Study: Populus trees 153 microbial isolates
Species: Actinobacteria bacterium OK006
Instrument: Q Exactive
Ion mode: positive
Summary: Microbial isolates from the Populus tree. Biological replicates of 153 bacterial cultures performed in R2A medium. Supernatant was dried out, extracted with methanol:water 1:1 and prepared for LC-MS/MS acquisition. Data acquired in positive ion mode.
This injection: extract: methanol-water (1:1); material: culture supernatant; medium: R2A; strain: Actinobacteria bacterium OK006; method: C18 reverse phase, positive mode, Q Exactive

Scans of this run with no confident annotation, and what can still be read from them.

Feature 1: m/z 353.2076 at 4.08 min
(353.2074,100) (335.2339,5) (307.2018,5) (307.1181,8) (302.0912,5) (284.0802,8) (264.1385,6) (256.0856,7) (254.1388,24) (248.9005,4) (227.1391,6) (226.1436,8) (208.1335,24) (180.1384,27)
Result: Ion formula probably C18H29N2O5+. Confidence 0.81.
Chance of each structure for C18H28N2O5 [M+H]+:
- CC1CN(C(=O)C2CCCCC2C(=O)N2CCCC2)CC(C(=O)O)O1 (0.13)
- O=C(O)CC1CN(C(=O)C2CCCCC2C(=O)N2CCCC2)CCO1 (0.04)
- O=C(C1CCCCC1C(=O)N1CCC(O)(C(=O)O)CC1)N1CCCC1 (0.04)
- other (0.79)
Peak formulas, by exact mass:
- 180.1384 = C11H18NO+
- 208.1335 = C12H18NO2+
- 226.1436 = C12H20NO3+
- 227.1391 = C11H19N2O3+
- 254.1388 = C13H20NO4+ (loss of C5H9NO)
- 264.1385 = C18H18NO+ (loss of H11NO4)
- 307.2018 = C17H27N2O3+ (loss of CH2O2)
- 353.2074 = precursor

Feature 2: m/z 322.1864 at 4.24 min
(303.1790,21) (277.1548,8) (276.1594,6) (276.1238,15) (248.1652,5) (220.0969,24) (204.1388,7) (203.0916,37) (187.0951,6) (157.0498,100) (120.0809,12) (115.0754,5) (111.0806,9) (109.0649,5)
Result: Ion formula C14H28NO7+; adduct and structure open. This scan alone may not settle the call. Confidence 0.93.
Peak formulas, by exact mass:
- 109.0649 = C7H9O+
- 111.0806 = C7H11O+
- 115.0754 = C6H11O2+
- 157.0498 = C7H9O4+
- 203.0916 = C9H15O5+
- 204.1388 = C13H18NO+
- 220.0969 = C12H14NO3+

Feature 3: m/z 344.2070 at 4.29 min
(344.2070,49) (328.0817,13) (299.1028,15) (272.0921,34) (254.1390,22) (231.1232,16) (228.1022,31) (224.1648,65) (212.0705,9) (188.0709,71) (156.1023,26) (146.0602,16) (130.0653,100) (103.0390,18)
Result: Ion formula C17H30NO6+; adduct and structure open. This scan alone may not settle the call. Confidence 0.97.
Peak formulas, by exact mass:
- 103.0390 = C4H7O3+
- 130.0653 = C9H8N+
- 146.0602 = C9H8NO+
- 156.1023 = C8H14NO2+
- 188.0709 = C11H10NO2+
- 224.1648 = C13H22NO2+
- 228.1022 = C14H14NO2+
- 231.1232 = C11H19O5+
- 254.1390 = C13H20NO4+ (loss of C4H10O2)
- 344.2070 = precursor

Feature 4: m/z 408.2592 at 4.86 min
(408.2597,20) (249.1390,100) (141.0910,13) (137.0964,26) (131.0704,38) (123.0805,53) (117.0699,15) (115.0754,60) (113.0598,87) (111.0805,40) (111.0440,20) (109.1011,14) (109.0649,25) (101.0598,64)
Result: Ion C19H38NO8+, likely [M+NH4]+ of C19H34O8; structure open. Confidence 0.75.
Peak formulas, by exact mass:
- 101.0598 = C5H9O2+
- 109.0649 = C7H9O+
- 109.1011 = C8H13+
- 111.0440 = C6H7O2+
- 111.0805 = C7H11O+
- 113.0598 = C6H9O2+
- 115.0754 = C6H11O2+
- 117.0699 = C9H9+
- 123.0805 = C8H11O+
- 131.0704 = C6H11O3+
- 137.0964 = C9H13O+
- 141.0910 = C8H13O2+
- 408.2597 = precursor

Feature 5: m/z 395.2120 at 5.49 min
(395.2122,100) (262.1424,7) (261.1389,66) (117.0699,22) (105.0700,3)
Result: Small ions: 117.0699 C9H9+, 105.0700 C8H9+. Formula: undetermined. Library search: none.

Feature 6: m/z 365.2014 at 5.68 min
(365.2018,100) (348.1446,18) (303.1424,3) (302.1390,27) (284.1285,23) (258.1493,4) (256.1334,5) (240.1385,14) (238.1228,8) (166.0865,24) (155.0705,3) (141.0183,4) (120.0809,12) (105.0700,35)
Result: Small ions: 155.0705 C8H11O3+, 141.0183 C6H5O4+, 120.0809 C8H10N+, 105.0700 C8H9+. Commonly read as 120.0809 (phenylalanine immonium), though other structures fit. Formula: undetermined. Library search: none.

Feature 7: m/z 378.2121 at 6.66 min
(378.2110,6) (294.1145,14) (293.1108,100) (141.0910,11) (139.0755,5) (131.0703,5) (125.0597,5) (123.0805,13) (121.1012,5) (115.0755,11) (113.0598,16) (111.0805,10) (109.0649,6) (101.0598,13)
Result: Ion formula probably C17H32NO8+. Another ion of the same compound would help confirm this. Confidence 0.68.
Peak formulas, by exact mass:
- 101.0598 = C5H9O2+
- 109.0649 = C7H9O+
- 111.0805 = C7H11O+
- 113.0598 = C6H9O2+
- 115.0755 = C6H11O2+
- 121.1012 = C9H13+
- 123.0805 = C8H11O+
- 125.0597 = C7H9O2+
- 131.0703 = C6H11O3+
- 139.0755 = C8H11O2+
- 141.0910 = C8H13O2+
- 378.2110 = precursor

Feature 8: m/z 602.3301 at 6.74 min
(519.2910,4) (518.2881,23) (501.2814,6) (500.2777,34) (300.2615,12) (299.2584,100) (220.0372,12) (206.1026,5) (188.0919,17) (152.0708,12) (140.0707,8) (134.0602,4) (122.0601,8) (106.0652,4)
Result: Small ions: 152.0708 C8H10NO2+, 140.0707 C7H10NO2+, 122.0601 C7H8NO+. Ranked ion formulas (unconfirmed): C31H49NNaO9+, score 0.16. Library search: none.

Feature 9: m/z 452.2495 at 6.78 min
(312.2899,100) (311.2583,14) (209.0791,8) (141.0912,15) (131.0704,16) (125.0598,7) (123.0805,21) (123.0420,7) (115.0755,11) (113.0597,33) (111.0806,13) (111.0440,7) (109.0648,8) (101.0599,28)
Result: Ranked ion formulas (unconfirmed): C20H38NO10+, score 0.82. Top candidate: [M+NH4]+ of C20H34O10. Assuming C20H38NO10+: fragments: 311.2583 C19H35O3+, 141.0912 C8H13O2+, 131.0704 C6H11O3+, 125.0598 C7H9O2+, 123.0805 C8H11O+, 115.0755 C6H11O2+, 113.0597 C6H9O2+, 111.0806 C7H11O+, 111.0440 C6H7O2+, 109.0648 C7H9O+, 101.0599 C5H9O2+. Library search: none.

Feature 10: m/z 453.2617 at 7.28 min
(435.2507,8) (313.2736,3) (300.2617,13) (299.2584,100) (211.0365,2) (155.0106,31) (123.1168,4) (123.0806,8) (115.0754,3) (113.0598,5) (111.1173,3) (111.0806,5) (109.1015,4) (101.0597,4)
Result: Probably LPG 15:0, C21H43O9P, as [M+H-H2O]+. Confidence 0.71.
Peak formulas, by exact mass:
- 101.0597 = C5H9O2+
- 109.1015 = C8H13+
- 111.0806 = C7H11O+
- 113.0598 = C6H9O2+
- 123.0806 = C8H11O+
- 155.0106 = C3H8O5P+
- 299.2584 = C18H35O3+
- 435.2507 = C21H40O7P+ (loss of H2O)

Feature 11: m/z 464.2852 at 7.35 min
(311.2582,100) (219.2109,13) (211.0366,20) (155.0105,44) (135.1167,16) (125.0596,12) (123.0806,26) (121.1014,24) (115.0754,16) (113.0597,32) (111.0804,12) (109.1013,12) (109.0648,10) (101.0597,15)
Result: Small ions: 135.1167 C10H15+, 125.0596 C7H9O2+, 123.0806 C8H11O+, 121.1014 C9H13+, 115.0754 C6H11O2+, 113.0597 C6H9O2+, 111.0804 C7H11O+, 109.1013 C8H13+, 109.0648 C7H9O+, 101.0597 C5H9O2+. Formula: undetermined. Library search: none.

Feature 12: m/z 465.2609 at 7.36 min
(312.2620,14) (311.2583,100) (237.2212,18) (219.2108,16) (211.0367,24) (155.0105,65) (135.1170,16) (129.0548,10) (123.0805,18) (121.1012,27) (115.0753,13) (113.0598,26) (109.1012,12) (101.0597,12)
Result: Tentatively the lipid LPG 16:1 (C22H43O9P, [M+H-H2O]+). Confidence 0.68.
Peak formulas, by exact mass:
- 101.0597 = C5H9O2+
- 109.1012 = C8H13+
- 113.0598 = C6H9O2+
- 115.0753 = C6H11O2+
- 121.1012 = C9H13+
- 123.0805 = C8H11O+
- 129.0548 = C6H9O3+
- 135.1170 = C10H15+
- 155.0105 = C3H8O5P+
- 211.0367 = C6H12O6P+
- 219.2108 = C16H27+
- 237.2212 = C16H29O+
- 311.2583 = C19H35O3+

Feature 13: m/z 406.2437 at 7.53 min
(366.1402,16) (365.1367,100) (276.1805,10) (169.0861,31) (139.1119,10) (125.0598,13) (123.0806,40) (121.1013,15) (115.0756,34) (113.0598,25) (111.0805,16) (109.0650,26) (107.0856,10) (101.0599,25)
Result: Ion formula probably C19H36NO8+. This scan alone may not settle the call. Confidence 0.71.
Peak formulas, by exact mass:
- 101.0599 = C5H9O2+
- 107.0856 = C8H11+
- 109.0650 = C7H9O+
- 111.0805 = C7H11O+
- 113.0598 = C6H9O2+
- 115.0756 = C6H11O2+
- 121.1013 = C9H13+
- 123.0806 = C8H11O+
- 125.0598 = C7H9O2+
- 139.1119 = C9H15O+
- 169.0861 = C9H13O3+
- 276.1805 = C13H26NO5+

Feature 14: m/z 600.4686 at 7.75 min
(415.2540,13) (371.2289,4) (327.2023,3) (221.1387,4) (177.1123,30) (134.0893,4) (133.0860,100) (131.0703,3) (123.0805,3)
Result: [M+NH4]+ of C30H62O10; probably Polidocanol, CCCCCCCCCCCCOCCOCCOCCOCCOCCOCCOCCOCCOCCO or a near isomer. Class: Organooxygen compounds. Confidence 0.76.
Chance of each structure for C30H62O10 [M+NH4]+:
- Polidocanol, CCCCCCCCCCCCOCCOCCOCCOCCOCCOCCOCCOCCOCCO (0.76)
- other (0.24)
Peak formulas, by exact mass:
- 133.0860 = C6H13O3+
- 177.1123 = C8H17O4+
- 221.1387 = C10H21O5+
- 371.2289 = C16H35O9+
- 415.2540 = C18H39O10+

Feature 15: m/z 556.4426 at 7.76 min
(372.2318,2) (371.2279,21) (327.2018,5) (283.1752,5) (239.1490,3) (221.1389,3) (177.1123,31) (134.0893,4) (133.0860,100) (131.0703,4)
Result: Tentatively Octaethylene glycol monododecyl ether, CCCCCCCCCCCCOCCOCCOCCOCCOCCOCCOCCOCCO or a related isomer (C28H58O9, [M+NH4]+). Class: Organooxygen compounds. Confidence 0.68.
Chance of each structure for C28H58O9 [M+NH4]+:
- Octaethylene glycol monododecyl ether, CCCCCCCCCCCCOCCOCCOCCOCCOCCOCCOCCOCCO (0.68)
- other (0.32)
Peak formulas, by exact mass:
- 133.0860 = C6H13O3+
- 177.1123 = C8H17O4+
- 283.1752 = C12H27O7+
- 327.2018 = C14H31O8+
- 371.2279 = C16H35O9+
